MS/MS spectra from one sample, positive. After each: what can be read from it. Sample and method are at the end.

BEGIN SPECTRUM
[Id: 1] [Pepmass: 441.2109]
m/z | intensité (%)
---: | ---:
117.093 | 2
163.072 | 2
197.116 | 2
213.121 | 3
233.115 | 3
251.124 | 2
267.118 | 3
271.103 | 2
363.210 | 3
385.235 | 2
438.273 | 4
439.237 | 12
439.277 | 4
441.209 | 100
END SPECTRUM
Ion formula probably C20H34NaO9+. This ion alone may not settle the call. tR 236 s.

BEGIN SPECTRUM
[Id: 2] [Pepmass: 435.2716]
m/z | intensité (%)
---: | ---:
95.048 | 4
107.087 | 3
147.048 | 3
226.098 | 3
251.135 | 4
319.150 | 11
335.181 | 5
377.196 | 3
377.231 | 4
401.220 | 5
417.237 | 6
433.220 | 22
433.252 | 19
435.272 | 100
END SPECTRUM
Ion formula probably C25H39O6+. A better scan would help confirm this. tR 237 s.

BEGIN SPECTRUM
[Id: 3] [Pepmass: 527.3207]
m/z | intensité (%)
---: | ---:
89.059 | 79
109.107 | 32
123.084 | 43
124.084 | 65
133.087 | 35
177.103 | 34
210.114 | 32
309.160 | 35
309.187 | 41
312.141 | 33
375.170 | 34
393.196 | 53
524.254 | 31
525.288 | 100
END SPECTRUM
The ion is C28H47O9+. A better scan would help confirm this. Some main peaks are unassigned, so the spectrum may be mixed. tR 237 s.

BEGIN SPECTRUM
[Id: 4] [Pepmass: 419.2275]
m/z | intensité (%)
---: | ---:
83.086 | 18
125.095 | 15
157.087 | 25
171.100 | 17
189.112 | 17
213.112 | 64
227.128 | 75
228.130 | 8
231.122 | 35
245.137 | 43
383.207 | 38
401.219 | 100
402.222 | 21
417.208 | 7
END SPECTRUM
Losses from the precursor: 2 H2O to 383.207. Fragments: 227.128 C12H19O4+, 213.112 C11H17O4+. The ion is C20H35O9+. Estimated probability 0.91. tR 238 s.

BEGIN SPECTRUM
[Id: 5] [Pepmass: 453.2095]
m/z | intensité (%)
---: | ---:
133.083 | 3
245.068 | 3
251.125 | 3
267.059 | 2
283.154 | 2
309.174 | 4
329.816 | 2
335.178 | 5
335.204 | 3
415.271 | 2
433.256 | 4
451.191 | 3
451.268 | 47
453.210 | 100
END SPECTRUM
Ion formula probably C21H34NaO9+. This ion alone may not settle the call. tR 238 s.

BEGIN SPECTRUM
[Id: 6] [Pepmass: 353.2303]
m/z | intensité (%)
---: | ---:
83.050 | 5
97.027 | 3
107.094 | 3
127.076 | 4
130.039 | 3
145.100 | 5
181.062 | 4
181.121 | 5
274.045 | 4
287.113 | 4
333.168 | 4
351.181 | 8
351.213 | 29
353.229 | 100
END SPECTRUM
By mass alone: 130.039 C7H4N3+. No confident formula. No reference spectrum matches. tR 241 s.

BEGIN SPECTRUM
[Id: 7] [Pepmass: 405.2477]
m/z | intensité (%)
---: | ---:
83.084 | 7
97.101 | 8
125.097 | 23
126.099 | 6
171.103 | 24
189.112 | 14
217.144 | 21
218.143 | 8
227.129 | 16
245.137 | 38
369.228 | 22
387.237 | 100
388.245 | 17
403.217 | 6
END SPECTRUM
Losses from the precursor: H2O to 387.237. Ion formula probably C20H37O8+. A better scan would help confirm this. Estimated probability 0.79. tR 241 s.

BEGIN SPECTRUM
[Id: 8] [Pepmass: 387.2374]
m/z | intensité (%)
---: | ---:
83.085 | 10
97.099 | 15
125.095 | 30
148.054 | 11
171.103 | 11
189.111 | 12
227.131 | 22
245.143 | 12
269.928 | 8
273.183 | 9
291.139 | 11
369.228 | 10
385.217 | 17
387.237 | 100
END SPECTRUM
Ion formula probably C20H35O7+. tR 242 s.
